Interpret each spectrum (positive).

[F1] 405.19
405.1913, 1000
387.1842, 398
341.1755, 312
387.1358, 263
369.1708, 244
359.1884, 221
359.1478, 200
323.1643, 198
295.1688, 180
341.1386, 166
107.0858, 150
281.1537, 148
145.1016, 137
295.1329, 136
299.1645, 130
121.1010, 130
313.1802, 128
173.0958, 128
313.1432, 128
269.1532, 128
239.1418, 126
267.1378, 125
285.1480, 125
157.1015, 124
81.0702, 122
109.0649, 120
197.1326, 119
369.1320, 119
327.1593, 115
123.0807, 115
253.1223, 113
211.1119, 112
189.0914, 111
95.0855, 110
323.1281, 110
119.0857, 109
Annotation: Low-mass fragments fit 123.0807 C8H11O+, 121.1010 C9H13+, 119.0857 C9H11+, 109.0649 C7H9O+, 107.0858 C8H11+, 95.0855 C7H11+, 81.0702 C6H9+. No formula scored well. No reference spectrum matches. Retention time: 358 s.

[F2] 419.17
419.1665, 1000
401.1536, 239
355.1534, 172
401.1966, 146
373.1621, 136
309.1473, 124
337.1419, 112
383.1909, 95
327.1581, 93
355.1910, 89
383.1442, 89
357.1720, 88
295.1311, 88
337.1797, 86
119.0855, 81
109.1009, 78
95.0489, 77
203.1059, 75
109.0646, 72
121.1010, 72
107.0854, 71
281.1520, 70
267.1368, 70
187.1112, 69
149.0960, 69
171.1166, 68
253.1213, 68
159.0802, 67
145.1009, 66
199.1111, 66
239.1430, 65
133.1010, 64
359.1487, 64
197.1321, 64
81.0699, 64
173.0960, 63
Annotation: Low-mass fragments fit 171.1166 C13H15+, 149.0960 C10H13O+, 121.1010 C9H13+, 119.0855 C9H11+, 109.1009 C8H13+, 107.0854 C8H11+, 81.0699 C6H9+. No formula scored well. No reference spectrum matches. Retention time: 360 s.

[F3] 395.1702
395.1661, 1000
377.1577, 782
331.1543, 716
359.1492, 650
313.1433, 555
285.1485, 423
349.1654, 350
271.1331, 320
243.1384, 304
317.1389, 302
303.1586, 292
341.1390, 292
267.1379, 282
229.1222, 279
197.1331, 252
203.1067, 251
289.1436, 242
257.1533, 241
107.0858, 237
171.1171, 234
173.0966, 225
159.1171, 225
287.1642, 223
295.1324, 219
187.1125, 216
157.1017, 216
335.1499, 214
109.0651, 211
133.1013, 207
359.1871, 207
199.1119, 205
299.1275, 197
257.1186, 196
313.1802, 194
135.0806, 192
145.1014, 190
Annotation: Low-mass fragments fit 171.1171 C13H15+, 159.1171 C12H15+, 135.0806 C9H11O+, 109.0651 C7H9O+, 107.0858 C8H11+. No formula scored well. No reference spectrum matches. Retention time: 360 s.

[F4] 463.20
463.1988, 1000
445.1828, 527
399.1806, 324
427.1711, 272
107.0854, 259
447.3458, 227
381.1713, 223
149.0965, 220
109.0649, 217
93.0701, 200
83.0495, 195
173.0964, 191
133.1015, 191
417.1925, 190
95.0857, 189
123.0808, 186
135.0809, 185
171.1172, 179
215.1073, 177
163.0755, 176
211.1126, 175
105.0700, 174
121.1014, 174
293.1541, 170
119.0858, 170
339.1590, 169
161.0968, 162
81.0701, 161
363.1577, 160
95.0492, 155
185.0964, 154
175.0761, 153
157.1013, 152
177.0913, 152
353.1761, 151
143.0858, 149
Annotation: Low-mass fragments fit 149.0965 C10H13O+, 135.0809 C9H11O+, 123.0808 C8H11O+, 109.0649 C7H9O+, 107.0854 C8H11+, 95.0857 C7H11+, 93.0701 C7H9+, 83.0495 C5H7O+. No formula scored well. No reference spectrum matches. Retention time: 361 s.

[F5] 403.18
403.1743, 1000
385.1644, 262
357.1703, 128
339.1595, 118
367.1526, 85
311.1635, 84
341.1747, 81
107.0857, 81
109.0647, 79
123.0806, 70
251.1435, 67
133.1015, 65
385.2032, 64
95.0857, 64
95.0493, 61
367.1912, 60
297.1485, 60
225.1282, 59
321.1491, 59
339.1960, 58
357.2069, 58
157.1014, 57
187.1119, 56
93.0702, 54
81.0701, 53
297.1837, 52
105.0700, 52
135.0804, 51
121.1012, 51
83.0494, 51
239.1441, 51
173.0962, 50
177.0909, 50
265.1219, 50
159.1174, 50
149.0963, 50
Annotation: Low-mass fragments fit 123.0806 C8H11O+, 109.0647 C7H9O+, 107.0857 C8H11+, 105.0700 C8H9+, 95.0857 C7H11+, 95.0493 C6H7O+, 93.0702 C7H9+, 81.0701 C6H9+. No formula scored well. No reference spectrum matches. Retention time: 362 s.

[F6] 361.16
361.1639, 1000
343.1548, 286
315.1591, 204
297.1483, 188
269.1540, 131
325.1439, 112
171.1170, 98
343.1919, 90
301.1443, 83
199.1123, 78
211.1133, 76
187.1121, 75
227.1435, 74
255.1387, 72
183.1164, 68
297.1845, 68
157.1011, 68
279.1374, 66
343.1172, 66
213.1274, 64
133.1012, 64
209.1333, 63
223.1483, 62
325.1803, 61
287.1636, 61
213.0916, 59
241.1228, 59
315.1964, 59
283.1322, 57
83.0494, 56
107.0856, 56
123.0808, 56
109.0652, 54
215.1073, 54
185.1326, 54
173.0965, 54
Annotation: Low-mass fragments fit 171.1170 C13H15+, 123.0808 C8H11O+, 109.0652 C7H9O+, 107.0856 C8H11+, 83.0494 C5H7O+. No formula scored well. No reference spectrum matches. Retention time: 364 s.

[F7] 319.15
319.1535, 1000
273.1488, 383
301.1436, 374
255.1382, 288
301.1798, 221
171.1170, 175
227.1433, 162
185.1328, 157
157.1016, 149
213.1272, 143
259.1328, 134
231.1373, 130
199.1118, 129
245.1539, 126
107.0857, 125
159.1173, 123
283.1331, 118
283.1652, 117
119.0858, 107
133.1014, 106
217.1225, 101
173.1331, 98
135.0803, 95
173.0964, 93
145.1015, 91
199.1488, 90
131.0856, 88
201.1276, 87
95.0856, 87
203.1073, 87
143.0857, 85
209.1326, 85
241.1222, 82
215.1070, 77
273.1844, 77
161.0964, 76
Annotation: Low-mass fragments fit 173.1331 C13H17+, 143.0857 C11H11+, 131.0856 C10H11+, 119.0858 C9H11+, 107.0857 C8H11+, 95.0856 C7H11+. No formula scored well. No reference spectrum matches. Retention time: 366 s.

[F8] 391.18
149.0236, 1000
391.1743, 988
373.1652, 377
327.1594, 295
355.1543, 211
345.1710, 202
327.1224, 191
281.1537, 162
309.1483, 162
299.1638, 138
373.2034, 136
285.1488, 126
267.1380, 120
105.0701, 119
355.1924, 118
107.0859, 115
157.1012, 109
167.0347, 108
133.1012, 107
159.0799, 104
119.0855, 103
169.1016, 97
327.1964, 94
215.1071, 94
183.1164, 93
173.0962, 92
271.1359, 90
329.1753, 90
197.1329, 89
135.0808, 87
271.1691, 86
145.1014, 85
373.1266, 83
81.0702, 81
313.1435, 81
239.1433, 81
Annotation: Probably not a sample metabolite as such: calcium adduct ion, CaC17H34NO4Cl+. Retention time: 367 s.

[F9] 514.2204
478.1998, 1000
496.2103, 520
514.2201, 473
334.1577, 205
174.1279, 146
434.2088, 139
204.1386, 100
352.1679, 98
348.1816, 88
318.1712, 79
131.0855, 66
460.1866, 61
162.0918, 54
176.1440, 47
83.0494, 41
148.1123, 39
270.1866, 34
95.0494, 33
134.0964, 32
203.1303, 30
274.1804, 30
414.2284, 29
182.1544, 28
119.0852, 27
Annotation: Low-mass fragments fit 174.1279 C12H16N+, 131.0855 C10H11+. No formula scored well. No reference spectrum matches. Retention time: 371 s.

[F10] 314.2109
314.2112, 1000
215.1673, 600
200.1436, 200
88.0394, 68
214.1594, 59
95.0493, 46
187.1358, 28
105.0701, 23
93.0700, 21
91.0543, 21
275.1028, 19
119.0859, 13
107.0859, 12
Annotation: Low-mass fragments fit 95.0493 C6H7O+, 88.0394 C3H6NO2+. No formula scored well. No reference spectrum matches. Retention time: 372 s.

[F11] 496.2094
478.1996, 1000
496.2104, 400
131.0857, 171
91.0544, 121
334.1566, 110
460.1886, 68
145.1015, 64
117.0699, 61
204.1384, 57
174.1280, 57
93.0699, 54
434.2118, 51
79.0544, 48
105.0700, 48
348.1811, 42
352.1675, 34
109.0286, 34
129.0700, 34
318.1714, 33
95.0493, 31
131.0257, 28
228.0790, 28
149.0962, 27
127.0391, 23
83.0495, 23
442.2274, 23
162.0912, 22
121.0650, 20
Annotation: Low-mass fragments fit 174.1280 C12H16N+, 131.0857 C10H11+, 117.0699 C9H9+, 93.0699 C7H9+, 91.0544 C7H7+. No formula scored well. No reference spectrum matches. Retention time: 377 s.

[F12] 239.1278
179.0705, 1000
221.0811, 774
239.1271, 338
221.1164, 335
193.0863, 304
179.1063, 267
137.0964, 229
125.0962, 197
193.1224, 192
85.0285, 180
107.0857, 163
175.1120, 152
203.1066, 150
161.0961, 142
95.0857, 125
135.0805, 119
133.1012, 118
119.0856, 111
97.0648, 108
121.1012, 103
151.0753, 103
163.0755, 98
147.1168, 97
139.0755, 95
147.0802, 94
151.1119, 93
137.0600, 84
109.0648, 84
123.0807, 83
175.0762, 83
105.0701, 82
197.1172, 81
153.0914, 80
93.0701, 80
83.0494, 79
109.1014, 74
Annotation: Low-mass fragments fit 137.0964 C9H13O+, 135.0805 C9H11O+, 125.0962 C8H13O+, 119.0856 C9H11+, 107.0857 C8H11+, 97.0648 C6H9O+, 95.0857 C7H11+, 85.0285 C4H5O2+. No formula scored well. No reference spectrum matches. Retention time: 377 s.

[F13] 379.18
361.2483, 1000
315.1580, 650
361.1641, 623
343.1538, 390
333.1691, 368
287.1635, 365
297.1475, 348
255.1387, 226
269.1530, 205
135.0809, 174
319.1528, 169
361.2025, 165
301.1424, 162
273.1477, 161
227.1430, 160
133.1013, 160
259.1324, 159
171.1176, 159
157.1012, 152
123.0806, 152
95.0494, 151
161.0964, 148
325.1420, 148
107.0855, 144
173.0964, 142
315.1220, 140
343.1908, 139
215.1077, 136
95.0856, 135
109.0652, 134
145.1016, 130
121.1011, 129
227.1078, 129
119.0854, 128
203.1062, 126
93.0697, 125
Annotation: Low-mass fragments fit 171.1176 C13H15+, 135.0809 C9H11O+, 123.0806 C8H11O+, 121.1011 C9H13+, 109.0652 C7H9O+, 107.0855 C8H11+, 95.0856 C7H11+, 95.0494 C6H7O+. No formula scored well. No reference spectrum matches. Retention time: 377 s.

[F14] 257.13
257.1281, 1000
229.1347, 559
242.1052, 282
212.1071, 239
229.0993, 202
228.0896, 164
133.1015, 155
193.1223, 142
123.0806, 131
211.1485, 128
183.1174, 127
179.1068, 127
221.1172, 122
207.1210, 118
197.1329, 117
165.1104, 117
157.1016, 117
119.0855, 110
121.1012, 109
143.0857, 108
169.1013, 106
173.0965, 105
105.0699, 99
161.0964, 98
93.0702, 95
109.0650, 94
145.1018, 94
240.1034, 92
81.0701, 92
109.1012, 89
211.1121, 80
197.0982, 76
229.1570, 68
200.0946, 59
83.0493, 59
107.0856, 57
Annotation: Low-mass fragments fit 169.1013 C13H13+, 143.0857 C11H11+, 123.0806 C8H11O+, 121.1012 C9H13+, 119.0855 C9H11+, 109.0650 C7H9O+, 105.0699 C8H9+, 93.0702 C7H9+. No formula scored well. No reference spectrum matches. Retention time: 380 s.

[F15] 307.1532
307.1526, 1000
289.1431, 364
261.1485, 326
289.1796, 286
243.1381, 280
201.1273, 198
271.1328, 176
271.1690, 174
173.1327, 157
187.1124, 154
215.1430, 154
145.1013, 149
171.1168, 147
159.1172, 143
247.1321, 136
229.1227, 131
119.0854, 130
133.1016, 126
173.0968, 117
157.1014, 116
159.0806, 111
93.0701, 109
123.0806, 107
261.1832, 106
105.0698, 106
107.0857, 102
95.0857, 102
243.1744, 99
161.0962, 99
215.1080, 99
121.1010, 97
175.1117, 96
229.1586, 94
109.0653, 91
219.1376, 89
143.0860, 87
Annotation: Low-mass fragments fit 173.1327 C13H17+, 171.1168 C13H15+, 159.1172 C12H15+, 123.0806 C8H11O+, 119.0854 C9H11+, 107.0857 C8H11+, 105.0698 C8H9+, 93.0701 C7H9+. No formula scored well. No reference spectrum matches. Retention time: 381 s.

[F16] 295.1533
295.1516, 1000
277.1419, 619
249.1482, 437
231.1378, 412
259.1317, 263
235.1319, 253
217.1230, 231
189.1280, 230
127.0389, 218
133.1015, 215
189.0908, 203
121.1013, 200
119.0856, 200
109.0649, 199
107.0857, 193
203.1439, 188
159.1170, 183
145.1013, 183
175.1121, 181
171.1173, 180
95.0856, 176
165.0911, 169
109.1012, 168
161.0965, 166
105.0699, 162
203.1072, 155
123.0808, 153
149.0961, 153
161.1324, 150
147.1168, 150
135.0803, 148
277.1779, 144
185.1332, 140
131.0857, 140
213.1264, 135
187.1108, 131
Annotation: Low-mass fragments fit 171.1173 C13H15+, 159.1170 C12H15+, 127.0389 C6H7O3+, 121.1013 C9H13+, 119.0856 C9H11+, 109.0649 C7H9O+, 107.0857 C8H11+, 95.0856 C7H11+. No formula scored well. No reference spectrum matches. Retention time: 383 s.

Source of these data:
Source given for the study: environmental samples
MS platform: Q Exactive
Sample: extract: PPL solid-phase extraction, methanol elution; material: seawater dissolved organic matter; latitude and longitude as deposited: 34.85 N, 121.46 W; method: C18 reverse phase, positive ESI, Q Exactive
Study: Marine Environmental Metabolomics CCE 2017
